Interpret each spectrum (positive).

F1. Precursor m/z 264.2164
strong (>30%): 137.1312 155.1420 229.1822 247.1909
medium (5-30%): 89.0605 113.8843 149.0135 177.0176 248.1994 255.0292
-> The ion is C13H30NO4+. It comes off at 5.3 min.

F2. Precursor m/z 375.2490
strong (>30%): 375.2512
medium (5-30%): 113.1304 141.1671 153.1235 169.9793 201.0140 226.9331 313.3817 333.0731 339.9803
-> Best ion formula, uncertain: C21H36NaO4+. This ion alone may not settle the call. It comes off at 6.8 min.

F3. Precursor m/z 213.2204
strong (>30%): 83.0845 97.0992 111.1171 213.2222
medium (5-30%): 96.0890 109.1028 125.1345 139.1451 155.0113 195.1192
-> Best ion formula, uncertain: C14H29O+. Much of the strong signal is not assigned to this ion. It comes off at 6.2 min.

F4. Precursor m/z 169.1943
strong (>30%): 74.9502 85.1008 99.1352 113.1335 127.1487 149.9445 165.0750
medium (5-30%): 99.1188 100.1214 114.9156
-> The ion is C12H25+. This scan alone may not settle the call. Much of the strong signal is not assigned to this ion. It comes off at 6.7 min.

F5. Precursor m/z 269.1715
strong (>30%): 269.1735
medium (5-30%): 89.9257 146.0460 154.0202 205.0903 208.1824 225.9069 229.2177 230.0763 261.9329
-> The ion is C13H26NaO4+. This ion alone may not settle the call. It comes off at 5.2 min.

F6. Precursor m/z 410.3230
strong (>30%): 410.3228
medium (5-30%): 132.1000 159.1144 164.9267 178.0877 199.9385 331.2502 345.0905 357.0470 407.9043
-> Best ion formula, uncertain: C22H45NNaO4+. This scan alone may not settle the call. It comes off at 6.3 min.

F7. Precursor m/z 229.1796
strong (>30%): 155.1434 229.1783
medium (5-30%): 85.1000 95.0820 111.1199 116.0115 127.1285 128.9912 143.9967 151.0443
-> Best ion formula, uncertain: C13H25O3+. It comes off at 5.2 min.

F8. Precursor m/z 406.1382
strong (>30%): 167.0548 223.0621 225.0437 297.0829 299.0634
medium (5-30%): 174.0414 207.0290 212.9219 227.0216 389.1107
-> Precursor loses NH3 to 389.1107. Formula: undetermined. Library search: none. It comes off at 6.6 min.

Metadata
Source given for the study: Homo sapiens
Acquired on: maXis
Preparation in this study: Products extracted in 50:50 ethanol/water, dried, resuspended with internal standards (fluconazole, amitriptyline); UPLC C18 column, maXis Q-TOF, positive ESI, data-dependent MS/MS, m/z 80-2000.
Material: personal beauty product
Method: UPLC-Q-TOF maXis positive mode
Dataset: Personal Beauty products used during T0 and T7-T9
